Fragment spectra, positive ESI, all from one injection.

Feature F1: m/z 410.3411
m/z 57.0699 23 / 186.0921 61 (C12H12NO+) / 296.2015 145 (C20H26NO+ (C8H18 lost)) / 297.2049 43 / 298.2172 1000 (C20H28NO+ (C8H16 lost)) / 299.2207 220 / 300.2234 26 / 322.2537 60 (C23H32N+ (C5H12O lost)) / 338.2484 169 (C23H32NO+ (C5H12 lost)) / 339.2520 56 / 408.3278 24 / 410.3427 328 (precursor)
Result: Tentative composition C28H44NO+. Eluted at 2161 s.

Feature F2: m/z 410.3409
m/z 186.0918 46 (C12H12NO+) / 296.2014 148 (C20H26NO+ (C8H18 lost)) / 297.2050 42 / 298.2170 1000 (C20H28NO+ (C8H16 lost)) / 299.2206 214 / 300.2238 29 / 322.2535 49 (C23H32N+ (C5H12O lost)) / 338.2485 198 (C23H32NO+ (C5H12 lost)) / 339.2522 61 / 408.3268 22 / 410.3424 326 (precursor)
Result: Tentative composition C28H44NO+. Eluted at 2162 s.

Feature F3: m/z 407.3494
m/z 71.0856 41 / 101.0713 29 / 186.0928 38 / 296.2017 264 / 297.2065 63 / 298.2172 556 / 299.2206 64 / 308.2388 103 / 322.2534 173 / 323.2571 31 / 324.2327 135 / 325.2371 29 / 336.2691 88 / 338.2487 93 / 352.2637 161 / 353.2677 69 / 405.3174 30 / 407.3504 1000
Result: Fragments with one fitting formula: 101.0713 C4H9N2O+, 71.0856 C5H11+. Eluted at 2187 s.

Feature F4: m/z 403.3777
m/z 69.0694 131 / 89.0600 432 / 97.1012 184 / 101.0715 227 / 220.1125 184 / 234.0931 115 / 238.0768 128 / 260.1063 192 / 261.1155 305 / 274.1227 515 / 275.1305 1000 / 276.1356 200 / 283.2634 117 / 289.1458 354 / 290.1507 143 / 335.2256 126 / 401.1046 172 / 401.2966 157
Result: Fragments with one fitting formula: 101.0715 C4H9N2O+, 97.1012 C7H13+, 89.0600 C4H9O2+, 69.0694 C5H9+. Commonly read as 89.0600 (polyethylene glycol unit), though other structures fit. Eluted at 2190 s.

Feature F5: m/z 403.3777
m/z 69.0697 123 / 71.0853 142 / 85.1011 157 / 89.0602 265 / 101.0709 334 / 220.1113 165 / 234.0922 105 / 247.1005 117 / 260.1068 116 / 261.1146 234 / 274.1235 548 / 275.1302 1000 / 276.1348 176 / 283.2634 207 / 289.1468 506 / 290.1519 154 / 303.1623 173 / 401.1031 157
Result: Fragments with one fitting formula: 101.0709 C4H9N2O+, 89.0602 C4H9O2+, 85.1011 C6H13+, 71.0853 C5H11+, 69.0697 C5H9+. Commonly read as 89.0602 (polyethylene glycol unit), though other structures fit. Eluted at 2191 s.

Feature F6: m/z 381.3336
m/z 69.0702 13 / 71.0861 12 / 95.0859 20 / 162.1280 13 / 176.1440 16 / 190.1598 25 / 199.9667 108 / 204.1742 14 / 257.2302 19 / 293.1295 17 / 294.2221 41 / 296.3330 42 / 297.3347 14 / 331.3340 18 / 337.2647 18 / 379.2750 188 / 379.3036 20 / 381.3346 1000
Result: Fragments with one fitting formula: 162.1280 C11H16N+, 95.0859 C7H11+, 71.0861 C5H11+, 69.0702 C5H9+. Eluted at 2192 s.

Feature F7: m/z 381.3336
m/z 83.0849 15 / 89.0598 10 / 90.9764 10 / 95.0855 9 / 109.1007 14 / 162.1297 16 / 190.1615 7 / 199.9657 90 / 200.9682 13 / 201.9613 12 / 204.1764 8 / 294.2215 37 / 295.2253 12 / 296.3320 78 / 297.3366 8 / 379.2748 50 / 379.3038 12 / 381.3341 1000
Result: Fragments with one fitting formula: 109.1007 C8H13+, 95.0855 C7H11+, 89.0598 C4H9O2+, 83.0849 C6H11+. Eluted at 2194 s.

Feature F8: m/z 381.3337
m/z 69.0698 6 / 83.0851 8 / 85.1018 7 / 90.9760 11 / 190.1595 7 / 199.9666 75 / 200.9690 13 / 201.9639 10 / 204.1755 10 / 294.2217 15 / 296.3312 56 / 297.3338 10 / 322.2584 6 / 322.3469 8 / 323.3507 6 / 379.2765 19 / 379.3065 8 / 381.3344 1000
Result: Fragments with one fitting formula: 85.1018 C6H13+, 83.0851 C6H11+, 69.0698 C5H9+. Eluted at 2196 s.

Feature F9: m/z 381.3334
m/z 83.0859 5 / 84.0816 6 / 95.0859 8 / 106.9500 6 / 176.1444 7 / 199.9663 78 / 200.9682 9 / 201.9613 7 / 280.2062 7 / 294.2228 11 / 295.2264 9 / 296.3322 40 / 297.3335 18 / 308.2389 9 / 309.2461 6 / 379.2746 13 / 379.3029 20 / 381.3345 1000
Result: Fragments with one fitting formula: 95.0859 C7H11+, 84.0816 C5H10N+, 83.0859 C6H11+. Eluted at 2197 s.

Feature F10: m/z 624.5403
m/z 71.0856 210 (C5H11+) / 85.1011 383 (C6H13+) / 89.0598 1000 / 90.0629 54 / 99.1170 83 (C7H15+) / 133.0864 782 / 134.0906 57 / 141.1639 151 (C10H21+) / 177.1125 213 / 211.0877 67 / 221.1384 72 / 239.1497 106 (C10H23O6+) / 273.2435 50 (C16H33O3+) / 283.1757 96 (C12H27O7+) / 322.2272 54 / 327.2021 516 (C14H31O8+) / 328.2065 67 / 467.3576 67 (C24H51O8+ (C10H23N lost))
Result: Tentative composition C34H74NO8+. Eluted at 2199 s.
Ranked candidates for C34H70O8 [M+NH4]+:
- CCCCCCCCCCOCCOCCOCCOCCOCCOCCOCCOCCCCCCCCCC 30%
- CC(C)CCCC(C)CCCC(C)CCCC(C)CCOCCOCCOCCOCCOCCOCCOCCO 6%
- CCCCCCCCCCCCCCCCCCCCOCCOCCOCCOCCOCCOCCOCCO (in silico) 6%
- not listed 58%

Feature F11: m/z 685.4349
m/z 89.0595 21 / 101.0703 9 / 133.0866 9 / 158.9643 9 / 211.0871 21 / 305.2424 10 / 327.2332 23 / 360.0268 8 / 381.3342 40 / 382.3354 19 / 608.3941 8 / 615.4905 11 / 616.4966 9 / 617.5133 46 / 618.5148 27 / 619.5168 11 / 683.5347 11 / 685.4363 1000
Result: Tentative composition C42H63NaO4P+. Another ion of the same compound would help confirm this. Eluted at 2200 s.

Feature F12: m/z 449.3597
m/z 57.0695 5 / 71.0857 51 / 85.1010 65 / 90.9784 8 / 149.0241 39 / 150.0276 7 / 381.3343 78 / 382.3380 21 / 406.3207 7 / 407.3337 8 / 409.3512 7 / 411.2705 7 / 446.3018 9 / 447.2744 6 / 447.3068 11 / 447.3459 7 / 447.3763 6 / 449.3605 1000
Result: Fragments with one fitting formula: 85.1010 C6H13+, 71.0857 C5H11+, 57.0695 C4H9+. Eluted at 2202 s.

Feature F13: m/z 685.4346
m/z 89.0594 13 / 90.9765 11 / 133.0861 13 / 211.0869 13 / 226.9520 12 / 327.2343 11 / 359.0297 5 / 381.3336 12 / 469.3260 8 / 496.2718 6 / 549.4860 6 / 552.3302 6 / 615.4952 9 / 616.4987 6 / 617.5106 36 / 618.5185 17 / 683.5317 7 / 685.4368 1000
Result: Tentative composition C42H63NaO4P+. Another ion of the same compound would help confirm this. Eluted at 2202 s.

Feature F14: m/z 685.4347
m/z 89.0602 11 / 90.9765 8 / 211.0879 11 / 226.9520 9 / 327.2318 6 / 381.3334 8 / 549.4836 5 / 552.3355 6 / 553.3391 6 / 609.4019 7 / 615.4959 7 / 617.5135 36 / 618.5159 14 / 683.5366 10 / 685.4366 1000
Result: Tentative composition C42H63NaO4P+. Another ion of the same compound would help confirm this. Eluted at 2204 s.

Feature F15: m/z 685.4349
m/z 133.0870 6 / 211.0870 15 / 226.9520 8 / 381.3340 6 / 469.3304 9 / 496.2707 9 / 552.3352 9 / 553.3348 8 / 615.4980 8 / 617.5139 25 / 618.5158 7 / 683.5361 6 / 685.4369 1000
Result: Tentative composition C42H63NaO4P+. Another ion of the same compound would help confirm this. Eluted at 2205 s.

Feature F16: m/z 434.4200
m/z 57.0700 51 (C4H9+) / 71.0855 657 (C5H11+) / 73.0650 50 (C4H9O+) / 83.0856 76 (C6H11+) / 85.1015 565 (C6H13+) / 86.1049 61 / 89.0596 1000 / 90.0635 60 / 90.9769 63 / 91.0543 235 (C7H7+) / 98.9856 48 / 107.0707 52 (C4H11O3+) / 133.0860 130 / 151.0962 124 (C6H15O4+) / 181.1019 95 / 299.0408 44 / 393.3163 53 / 394.3476 120
Result: Tentatively 2-[2-(2-nonadecoxyethoxy)ethoxy]ethanol, CCCCCCCCCCCCCCCCCCCOCCOCCOCCO or a related isomer (C25H52O4, [M+NH4]+). Eluted at 2209 s.
Ranked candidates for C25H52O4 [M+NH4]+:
- 2-[2-(2-nonadecoxyethoxy)ethoxy]ethanol, CCCCCCCCCCCCCCCCCCCOCCOCCOCCO 20%
- not listed 80%

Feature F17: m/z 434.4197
m/z 71.0854 474 (C5H11+) / 72.0891 60 / 73.0645 52 (C4H9O+) / 83.0855 54 (C6H11+) / 85.1012 587 (C6H13+) / 86.1059 46 / 89.0597 1000 / 90.9766 43 / 91.0536 95 (C7H7+) / 98.9844 53 / 101.0711 45 / 133.0856 144 / 151.0964 140 (C6H15O4+) / 181.1017 64 / 207.0101 45 / 391.3010 43 / 394.3472 66 / 395.3486 46
Result: Tentatively 2-[2-(2-nonadecoxyethoxy)ethoxy]ethanol, CCCCCCCCCCCCCCCCCCCOCCOCCOCCO or a related isomer (C25H52O4, [M+NH4]+). Eluted at 2210 s.
Ranked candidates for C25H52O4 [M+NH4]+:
- 2-[2-(2-nonadecoxyethoxy)ethoxy]ethanol, CCCCCCCCCCCCCCCCCCCOCCOCCOCCO 20%
- not listed 80%

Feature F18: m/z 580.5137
m/z 71.0858 243 (C5H11+) / 85.1017 309 (C6H13+) / 87.0441 49 (C4H7O2+) / 89.0598 1000 / 117.0901 46 / 133.0862 697 / 134.0904 59 / 141.1641 104 (C10H21+) / 177.1129 202 / 195.1236 104 (C8H19O5+) / 211.0868 135 / 221.1389 55 / 239.1494 113 (C10H23O6+) / 283.1758 642 (C12H27O7+) / 284.1788 102 / 310.3116 59 (C20H40NO+) / 397.2755 131 / 578.5873 51
Result: Ion C32H70NO7+, likely [M+NH4]+ of C32H66O7; structure open. Eluted at 2213 s.
Ranked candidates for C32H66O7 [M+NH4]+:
- CCCCCCCCCCOCCOCCOCCOCCOCCOCCOCCCCCCCCCC 20%
- CCCCCCCCCCCCCCCCCCCCOCCOCCOCCOCCOCCOCCO (in silico) 3%
- not listed 77%

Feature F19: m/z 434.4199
m/z 71.0857 634 (C5H11+) / 72.0883 46 / 83.0858 69 (C6H11+) / 85.1011 494 (C6H13+) / 86.1048 39 / 89.0598 1000 / 90.0627 72 / 90.9764 57 / 91.0541 63 (C7H7+) / 98.9841 132 / 99.1173 69 (C7H15+) / 107.0712 51 (C4H11O3+) / 133.0859 86 / 151.0968 159 (C6H15O4+) / 393.3188 45 / 394.3461 96 / 395.3519 43 / 432.3561 46
Result: Tentatively 2-[2-(2-nonadecoxyethoxy)ethoxy]ethanol, CCCCCCCCCCCCCCCCCCCOCCOCCOCCO or a related isomer (C25H52O4, [M+NH4]+). Eluted at 2213 s.
Ranked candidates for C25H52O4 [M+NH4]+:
- 2-[2-(2-nonadecoxyethoxy)ethoxy]ethanol, CCCCCCCCCCCCCCCCCCCOCCOCCOCCO 20%
- not listed 80%

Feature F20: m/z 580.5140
m/z 71.0855 232 (C5H11+) / 85.1011 285 (C6H13+) / 89.0598 1000 / 90.0630 35 / 99.1167 74 (C7H15+) / 133.0863 609 / 134.0898 57 / 141.1644 112 (C10H21+) / 177.1131 184 / 195.1230 143 (C8H19O5+) / 211.0867 74 / 221.1387 45 / 239.1493 154 (C10H23O6+) / 283.1754 746 (C12H27O7+) / 284.1794 131 / 397.2747 61 / 423.3319 34 / 578.5872 35
Result: Ion C32H70NO7+, likely [M+NH4]+ of C32H66O7; structure open. Likely class: Organooxygen compounds. Eluted at 2215 s.
Ranked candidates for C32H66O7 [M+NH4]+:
- CCCCCCCCCCOCCOCCOCCOCCOCCOCCOCCCCCCCCCC 10%
- CCCCCCCCCCCCCCCCCCCCOCCOCCOCCOCCOCCOCCO (in silico) 10%
- not listed 80%

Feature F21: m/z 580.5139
m/z 71.0854 191 (C5H11+) / 73.0647 36 / 83.0858 28 / 85.1012 279 (C6H13+) / 89.0598 1000 / 90.0635 56 / 99.1168 43 (C7H15+) / 133.0862 730 / 134.0899 53 / 141.1633 124 (C10H21+) / 177.1121 202 / 195.1225 99 (C8H19O5+) / 211.0870 52 / 239.1490 127 (C10H23O6+) / 283.1754 643 (C12H27O7+) / 284.1788 88 / 397.2752 32 / 578.5897 29
Result: Ion C32H70NO7+, likely [M+NH4]+ of C32H66O7; structure open. Eluted at 2218 s.
Ranked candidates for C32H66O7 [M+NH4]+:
- CCCCCCCCCCOCCOCCOCCOCCOCCOCCOCCCCCCCCCC 10%
- CCCCCCCCCCCCCCCCCCCCOCCOCCOCCOCCOCCOCCO (in silico) 10%
- not listed 80%

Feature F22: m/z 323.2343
m/z 71.0853 80 (C5H11+) / 90.9770 202 / 98.9839 1000 (H4O4P+) / 120.9885 94 / 123.9640 95 / 133.9590 59 / 151.9606 40 / 160.1090 38 / 181.0905 39 / 186.2215 290 / 189.0156 38 / 190.0320 99 / 191.0318 40 / 196.1106 55 / 197.1157 120 / 210.9976 107 / 213.0093 53 / 218.8665 40
Result: [M+H]+ of C16H35O4P; best candidate, uncertain: Bis(2-ethylhexyl) phosphate, CCCCC(CC)COP(=O)(O)OCC(CC)CCCC. Likely class: Organic phosphoric acids and derivatives. Eluted at 2227 s.
Ranked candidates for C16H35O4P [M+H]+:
- Bis(2-ethylhexyl) phosphate, CCCCC(CC)COP(=O)(O)OCC(CC)CCCC 59%
- not listed 41%

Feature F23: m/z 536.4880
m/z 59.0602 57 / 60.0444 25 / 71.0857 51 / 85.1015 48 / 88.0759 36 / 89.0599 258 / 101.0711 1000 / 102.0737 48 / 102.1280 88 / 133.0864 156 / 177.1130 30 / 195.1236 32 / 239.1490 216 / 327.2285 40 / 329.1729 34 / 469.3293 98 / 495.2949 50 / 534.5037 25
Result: Fragments with one fitting formula: 133.0864 C6H13O3+, 102.1280 C6H16N+, 101.0711 C4H9N2O+, 89.0599 C4H9O2+, 71.0857 C5H11+, 59.0602 C2H7N2+. Commonly read as 133.0864 (polyethylene glycol unit), 89.0599 (polyethylene glycol unit), though other structures fit. Eluted at 2235 s.

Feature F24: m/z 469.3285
m/z 101.0711 130 / 171.0050 54 / 189.0159 382 (C8H6NaO4+) / 190.0197 49 / 212.2388 88 / 226.2531 42 / 300.1748 30 / 301.1815 121 (C19H25O3+ (C9H21NaO lost)) / 329.1726 1000 (C18H26NaO4+ (C10H20 lost)) / 330.1760 141 / 331.1780 31 / 380.4248 95 / 427.3010 68 / 428.3051 40 / 429.3163 133 / 431.3289 59 / 467.3685 106 / 469.3296 695 (precursor)
Result: Ion C28H46NaO4+, likely [M+Na]+ of C28H46O4; structure open. Eluted at 2236 s.
Ranked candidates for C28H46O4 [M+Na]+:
- Didecyl phthalate, CCCCCCCCCCOC(=O)c1ccccc1C(=O)OCCCCCCCCCC 19%
- bis(5-methyl-2-propan-2-ylhexyl) benzene-1,2-dicarboxylate, CC(C)CCC(COC(=O)c1ccccc1C(=O)OCC(CCC(C)C)C(C)C)C(C)C 5%
- bis(2-propylheptyl) benzene-1,2-dicarboxylate, CCCCCC(CCC)COC(=O)c1ccccc1C(=O)OCC(CCC)CCCCC 5%
- not listed 71%

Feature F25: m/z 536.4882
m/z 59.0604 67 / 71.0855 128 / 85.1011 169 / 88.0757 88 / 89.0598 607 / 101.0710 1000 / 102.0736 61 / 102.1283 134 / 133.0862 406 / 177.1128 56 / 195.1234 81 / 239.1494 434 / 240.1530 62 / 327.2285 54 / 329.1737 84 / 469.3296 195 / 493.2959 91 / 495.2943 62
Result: Fragments with one fitting formula: 133.0862 C6H13O3+, 102.1283 C6H16N+, 101.0710 C4H9N2O+, 89.0598 C4H9O2+, 88.0757 C4H10NO+, 85.1011 C6H13+, 71.0855 C5H11+, 59.0604 C2H7N2+. Commonly read as 133.0862 (polyethylene glycol unit), 89.0598 (polyethylene glycol unit), though other structures fit. Eluted at 2237 s.

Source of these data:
Species: Pseudomonas fluorescens
MS platform: maXis
Preparation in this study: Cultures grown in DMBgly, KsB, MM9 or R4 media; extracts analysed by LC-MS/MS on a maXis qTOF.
This injection: medium: DMBgly; strain: Pf0-1 LK194 Gac+
Project: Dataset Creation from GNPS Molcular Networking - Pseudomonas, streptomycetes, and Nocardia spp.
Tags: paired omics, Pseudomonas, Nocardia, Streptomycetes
